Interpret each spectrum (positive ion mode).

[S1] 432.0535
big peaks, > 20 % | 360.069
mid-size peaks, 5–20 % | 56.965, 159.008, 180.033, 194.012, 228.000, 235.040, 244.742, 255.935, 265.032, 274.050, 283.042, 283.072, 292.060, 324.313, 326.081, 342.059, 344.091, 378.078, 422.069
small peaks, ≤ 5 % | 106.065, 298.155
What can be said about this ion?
Tentative formulas, best first: C23H14NO6S+ 0.19. Retention time: 2.1 min.

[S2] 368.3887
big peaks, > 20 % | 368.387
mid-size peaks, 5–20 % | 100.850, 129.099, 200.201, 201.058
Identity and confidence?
Composition C24H50NO+; not identified further. Retention time: 7.6 min.

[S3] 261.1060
big peaks, > 20 % | 227.117 [C14H15N2O+ (loss of H2S)], 261.105 [C14H17N2OS+ (precursor)]
mid-size peaks, 5–20 % | 105.083, 237.908
small peaks, ≤ 5 % | 82.062
Best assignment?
Best ion formula, uncertain: C14H17N2OS+. A better scan would help confirm this. Estimated probability 0.69. Retention time: 4.0 min.

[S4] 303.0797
big peaks, > 20 % | 68.050 [C4H6N+], 106.065 [C7H8N+], 114.055 [C5H8NO2+], 117.057 [C8H7N+•], 118.065 [C8H8N+], 123.026 [C7H7S+], 126.055 [C6H8NO2+], 150.037 [C8H8NS+], 162.037 [C9H8NS+], 167.028 [C7H7N2OS+], 178.032 [C9H8NOS+], 185.038 [C7H9N2O2S+], 190.032 [C10H8NOS+], 229.080 [C13H13N2S+ (loss of C2H2O3)], 257.073, 275.085 [C14H15N2O2S+ (loss of CO)], 286.053 [C15H12NO3S+ (loss of NH3)], 303.079 [C15H15N2O3S+ (precursor)]
mid-size peaks, 5–20 % | 91.054 [C7H7+], 141.048 [C6H9N2S+], 214.068 [C13H12NS+ (loss of C2H3NO3)], 269.092 [C15H13N2O3+ (loss of H2S)]
Annotation?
C15H15N2O3S+; most likely C15H14N2O3S as [M+H]+. No structure assigned. Estimated probability 0.80. Retention time: 2.1 min.

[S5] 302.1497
big peaks, > 20 % | 106.065 [C7H8N+]
mid-size peaks, 5–20 % | 69.975, 100.969, 109.076 [C6H9N2+], 137.071 [C7H9N2O+], 138.059, 160.009, 169.096 [C8H13N2O2+], 237.907
What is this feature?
Best ion formula, uncertain: C16H20N3O3+. Estimated probability 0.70. Retention time: 2.5 min.

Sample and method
Mass spectrometer: Q Exactive
Run details: treatment: Cephalexin; extract: methanol-water (1:1); method: C18 reverse phase, positive ESI, Q Exactive; material: drug tablet or capsule; drug class: beta-lactam
Dataset: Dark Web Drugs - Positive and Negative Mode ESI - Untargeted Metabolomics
